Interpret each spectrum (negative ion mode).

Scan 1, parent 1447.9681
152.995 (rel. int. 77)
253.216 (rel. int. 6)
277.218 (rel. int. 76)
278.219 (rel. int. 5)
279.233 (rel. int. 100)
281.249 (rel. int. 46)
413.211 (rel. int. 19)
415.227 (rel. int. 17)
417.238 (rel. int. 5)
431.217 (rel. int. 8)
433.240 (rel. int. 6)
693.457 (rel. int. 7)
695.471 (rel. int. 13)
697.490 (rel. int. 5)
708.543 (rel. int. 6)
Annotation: Likely formula C81H142O17P2 ([M-H]-, ion C81H141O17P2-). Class: Glycerophospholipids. Retention 827 s.
Assigned peaks: m/z 415.227 C21H36O6P- | m/z 413.211 C21H34O6P- | m/z 281.249 C18H33O2- | m/z 279.233 C18H31O2- | m/z 277.218 C18H29O2-

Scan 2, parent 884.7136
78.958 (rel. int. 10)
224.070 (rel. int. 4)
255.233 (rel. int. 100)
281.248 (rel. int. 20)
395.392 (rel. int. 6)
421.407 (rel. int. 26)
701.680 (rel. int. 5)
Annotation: Tentative composition C51H99NO8P-. Retention 811 s.
Assigned peaks: m/z 421.407 C28H53O2- | m/z 395.392 C26H51O2- | m/z 255.233 C16H31O2- | m/z 224.070 C7H15NO5P-

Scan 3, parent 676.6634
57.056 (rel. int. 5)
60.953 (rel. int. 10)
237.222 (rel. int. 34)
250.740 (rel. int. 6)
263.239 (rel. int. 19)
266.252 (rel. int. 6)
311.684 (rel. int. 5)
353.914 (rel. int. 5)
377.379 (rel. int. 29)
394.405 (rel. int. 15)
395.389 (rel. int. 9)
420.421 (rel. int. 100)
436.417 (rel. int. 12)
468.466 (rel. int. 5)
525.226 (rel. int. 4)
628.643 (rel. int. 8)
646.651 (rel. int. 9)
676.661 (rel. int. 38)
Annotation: A weak lead: Cer 44:1;O2, C44H87NO3, [M-H]-. Retention 826 s.
Assigned peaks: m/z 676.661 C44H86NO3- precursor | m/z 646.651 C43H84NO2- (loss of CH2O) | m/z 628.643 C43H82NO- (loss of CH4O2) | m/z 436.417 C28H54NO2- | m/z 420.421 C28H54NO- | m/z 263.239 C18H31O- | m/z 237.222 C16H29O-

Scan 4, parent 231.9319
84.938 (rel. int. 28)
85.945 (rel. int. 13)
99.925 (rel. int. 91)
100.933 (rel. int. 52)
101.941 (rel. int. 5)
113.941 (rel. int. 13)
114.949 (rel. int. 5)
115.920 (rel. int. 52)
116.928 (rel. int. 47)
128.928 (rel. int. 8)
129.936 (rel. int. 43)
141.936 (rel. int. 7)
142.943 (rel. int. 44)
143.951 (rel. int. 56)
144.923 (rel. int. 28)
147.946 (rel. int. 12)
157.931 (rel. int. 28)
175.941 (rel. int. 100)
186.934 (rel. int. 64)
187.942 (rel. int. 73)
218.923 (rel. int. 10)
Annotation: Likely inorganic or metal-containing ion. Retention 836 s.

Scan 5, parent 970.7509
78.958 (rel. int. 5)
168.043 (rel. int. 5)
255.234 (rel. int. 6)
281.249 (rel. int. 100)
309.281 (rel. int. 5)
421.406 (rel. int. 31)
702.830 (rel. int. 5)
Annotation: A weak lead: PC 46:2, C54H104NO8P, [M+HCOO]-. Retention 809 s.
Assigned peaks: m/z 421.406 C28H53O2- | m/z 309.281 C20H37O2- | m/z 281.249 C18H33O2- | m/z 255.234 C16H31O2-

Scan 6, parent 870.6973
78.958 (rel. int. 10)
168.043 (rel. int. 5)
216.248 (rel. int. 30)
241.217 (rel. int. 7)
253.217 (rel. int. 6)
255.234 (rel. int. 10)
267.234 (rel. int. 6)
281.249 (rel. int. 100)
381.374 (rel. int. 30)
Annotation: Probably PC 42:1, C50H98NO8P, as [M-H]-. Retention 797 s.
Assigned peaks: m/z 381.374 C25H49O2- | m/z 281.249 C18H33O2- | m/z 267.234 C17H31O2- | m/z 255.234 C16H31O2-

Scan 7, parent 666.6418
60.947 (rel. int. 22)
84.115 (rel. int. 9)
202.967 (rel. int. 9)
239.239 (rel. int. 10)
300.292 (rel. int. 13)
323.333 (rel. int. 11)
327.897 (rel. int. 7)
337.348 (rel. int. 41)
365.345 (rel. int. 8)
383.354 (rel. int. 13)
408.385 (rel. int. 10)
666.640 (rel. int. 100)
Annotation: A weak lead: Cer 42:0;O3, C42H85NO4, [M-H]-. Retention 797 s.
Assigned peaks: m/z 666.640 C42H84NO4- precursor | m/z 408.385 C26H50NO2- | m/z 383.354 C24H47O3- | m/z 365.345 C24H45O2- | m/z 337.348 C23H45O- | m/z 323.333 C22H43O- | m/z 300.292 C18H38NO2- | m/z 239.239 C16H31O-

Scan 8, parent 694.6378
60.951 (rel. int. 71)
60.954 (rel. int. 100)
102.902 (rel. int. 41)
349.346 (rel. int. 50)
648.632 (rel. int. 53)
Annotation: Tentative composition C43H84NO5-. Some main peaks are unassigned, so the spectrum may be mixed. Retention 801 s.

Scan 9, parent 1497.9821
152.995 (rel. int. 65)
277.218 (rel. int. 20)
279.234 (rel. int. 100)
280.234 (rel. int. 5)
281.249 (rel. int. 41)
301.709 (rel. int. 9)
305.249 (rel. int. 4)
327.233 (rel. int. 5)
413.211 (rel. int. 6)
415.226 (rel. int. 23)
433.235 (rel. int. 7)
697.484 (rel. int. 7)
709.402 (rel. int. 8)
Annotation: Tentative composition C85H143O17P2-. Retention 832 s.
Assigned peaks: m/z 415.226 C21H36O6P- | m/z 413.211 C21H34O6P- | m/z 327.233 C15H36O5P- | m/z 305.249 C20H33O2- | m/z 281.249 C18H33O2- | m/z 279.234 C18H31O2- | m/z 277.218 C18H29O2-

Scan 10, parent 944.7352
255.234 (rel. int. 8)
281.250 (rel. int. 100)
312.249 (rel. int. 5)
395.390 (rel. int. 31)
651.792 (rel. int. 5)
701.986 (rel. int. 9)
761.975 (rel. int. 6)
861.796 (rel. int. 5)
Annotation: Likely formula C52H102NO8P ([M+HCOO]-, ion C53H103NO10P-). Class: Glycerophospholipids. Retention 820 s.
Assigned peaks: m/z 395.390 C26H51O2- | m/z 281.250 C18H33O2- | m/z 255.234 C16H31O2-

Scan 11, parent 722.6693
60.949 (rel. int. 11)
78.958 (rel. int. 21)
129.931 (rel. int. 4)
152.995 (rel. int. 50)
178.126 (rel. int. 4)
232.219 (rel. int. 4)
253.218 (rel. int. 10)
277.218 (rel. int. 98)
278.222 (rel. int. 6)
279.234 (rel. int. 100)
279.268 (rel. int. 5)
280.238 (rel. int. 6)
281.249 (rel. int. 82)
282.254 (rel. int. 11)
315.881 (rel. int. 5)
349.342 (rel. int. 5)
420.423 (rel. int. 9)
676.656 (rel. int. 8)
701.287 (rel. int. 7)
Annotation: Tentative composition C45H88NO5-. Class: Sphingolipids. Another ion of the same compound would help confirm this. Retention 825 s.
Assigned peaks: m/z 420.423 C28H54NO- | m/z 281.249 C18H33O2- | m/z 279.234 C18H31O2- | m/z 277.218 C18H29O2- | m/z 253.218 C16H29O2-

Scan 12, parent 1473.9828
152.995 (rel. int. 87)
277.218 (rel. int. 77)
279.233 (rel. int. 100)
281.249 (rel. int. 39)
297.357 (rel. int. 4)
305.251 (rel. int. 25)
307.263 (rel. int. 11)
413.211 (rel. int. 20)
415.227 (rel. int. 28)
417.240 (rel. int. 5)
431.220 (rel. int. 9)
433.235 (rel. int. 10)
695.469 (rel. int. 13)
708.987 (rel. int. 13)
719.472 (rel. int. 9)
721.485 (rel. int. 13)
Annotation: Likely formula C83H144O17P2 ([M-H]-, ion C83H143O17P2-). Retention 833 s.
Assigned peaks: m/z 415.227 C21H36O6P- | m/z 413.211 C21H34O6P- | m/z 305.251 C20H33O2- | m/z 281.249 C18H33O2- | m/z 279.233 C18H31O2- | m/z 277.218 C18H29O2-

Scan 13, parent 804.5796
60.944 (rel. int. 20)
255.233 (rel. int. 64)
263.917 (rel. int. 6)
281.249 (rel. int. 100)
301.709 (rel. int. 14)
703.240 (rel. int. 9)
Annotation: Probably PC 34:1, C42H82NO8P, as [M+HCOO]-. This scan alone may not settle the call. Retention 824 s.
Assigned peaks: m/z 281.249 C18H33O2-

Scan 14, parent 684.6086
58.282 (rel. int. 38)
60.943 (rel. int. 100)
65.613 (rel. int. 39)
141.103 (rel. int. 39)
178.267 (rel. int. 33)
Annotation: Composition C42H83ClNO3-; not identified further. Another ion of the same compound would help confirm this. Some main peaks are unassigned, so the spectrum may be mixed. Retention 796 s.

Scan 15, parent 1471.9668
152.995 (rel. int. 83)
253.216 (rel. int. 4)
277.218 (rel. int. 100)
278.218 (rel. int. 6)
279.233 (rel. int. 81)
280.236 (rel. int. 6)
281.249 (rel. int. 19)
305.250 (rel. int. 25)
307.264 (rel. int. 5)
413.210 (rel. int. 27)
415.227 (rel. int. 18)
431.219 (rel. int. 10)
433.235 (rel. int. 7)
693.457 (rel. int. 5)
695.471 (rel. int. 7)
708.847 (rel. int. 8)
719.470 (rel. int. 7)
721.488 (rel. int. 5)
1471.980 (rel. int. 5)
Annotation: Tentative composition C83H141O17P2-. Class: Glycerophospholipids. Retention 812 s.
Assigned peaks: m/z 1471.980 C83H141O17P2- precursor | m/z 415.227 C21H36O6P- | m/z 413.210 C21H34O6P- | m/z 305.250 C20H33O2- | m/z 281.249 C18H33O2- | m/z 279.233 C18H31O2- | m/z 277.218 C18H29O2-

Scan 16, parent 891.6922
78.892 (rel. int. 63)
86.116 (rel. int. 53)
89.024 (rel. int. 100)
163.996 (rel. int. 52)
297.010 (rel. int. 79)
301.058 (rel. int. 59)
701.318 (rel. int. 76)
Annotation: Tentative composition C49H97NO10P-. What was isolated is the M+1 isotope of that ion. Retention 797 s.

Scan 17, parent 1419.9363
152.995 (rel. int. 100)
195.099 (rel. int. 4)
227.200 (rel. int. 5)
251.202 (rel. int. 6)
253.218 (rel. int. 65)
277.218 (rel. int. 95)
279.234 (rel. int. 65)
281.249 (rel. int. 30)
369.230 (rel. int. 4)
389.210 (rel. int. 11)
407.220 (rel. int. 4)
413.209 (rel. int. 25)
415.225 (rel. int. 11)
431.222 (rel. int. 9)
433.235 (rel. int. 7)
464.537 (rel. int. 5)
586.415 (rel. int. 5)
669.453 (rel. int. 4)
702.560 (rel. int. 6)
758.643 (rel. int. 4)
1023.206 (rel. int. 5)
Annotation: Composition C79H137O17P2-; not identified further. Class: Glycerophospholipids. Retention 815 s.
Assigned peaks: m/z 431.222 C21H36O7P- | m/z 389.210 C19H34O6P- | m/z 369.230 C20H33O6- | m/z 281.249 C18H33O2- | m/z 279.234 C18H31O2- | m/z 277.218 C18H29O2- | m/z 253.218 C16H29O2- | m/z 251.202 C16H27O2-

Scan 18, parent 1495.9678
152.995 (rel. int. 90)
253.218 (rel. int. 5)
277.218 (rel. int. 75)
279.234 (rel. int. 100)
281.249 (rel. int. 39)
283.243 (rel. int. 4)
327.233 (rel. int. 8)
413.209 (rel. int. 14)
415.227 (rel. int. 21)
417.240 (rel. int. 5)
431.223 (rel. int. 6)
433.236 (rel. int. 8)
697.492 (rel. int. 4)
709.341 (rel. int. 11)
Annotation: Tentative composition C85H141O17P2-. Class: Glycerophospholipids. Retention 821 s.
Assigned peaks: m/z 433.236 C21H38O7P- | m/z 415.227 C21H36O6P- | m/z 281.249 C18H33O2- | m/z 279.234 C18H31O2- | m/z 277.218 C18H29O2- | m/z 253.218 C16H29O2-

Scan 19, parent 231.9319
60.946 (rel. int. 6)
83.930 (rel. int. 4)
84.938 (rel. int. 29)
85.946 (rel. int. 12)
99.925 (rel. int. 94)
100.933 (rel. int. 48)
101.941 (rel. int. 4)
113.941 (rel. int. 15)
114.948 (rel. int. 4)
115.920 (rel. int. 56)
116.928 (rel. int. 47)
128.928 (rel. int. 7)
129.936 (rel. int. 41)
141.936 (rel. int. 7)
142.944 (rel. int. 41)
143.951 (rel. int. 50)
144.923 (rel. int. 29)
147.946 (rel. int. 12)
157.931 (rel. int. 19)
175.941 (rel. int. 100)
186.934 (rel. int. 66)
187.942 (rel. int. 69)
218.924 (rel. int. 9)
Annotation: Likely inorganic or metal-containing ion. Retention 815 s.

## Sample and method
Sample origin: Danio rerio
Instrument: Thermo Q Exactive HF-X Orbitrap
Material: muscle
Genotype: wild type
Time: 4 weeks
Method: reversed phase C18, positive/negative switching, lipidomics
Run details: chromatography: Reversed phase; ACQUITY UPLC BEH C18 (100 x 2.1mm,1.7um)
Dataset: Lipidomics of Tango2 Deficient and Wildtype Zebrafish Muscle Tissue
Repository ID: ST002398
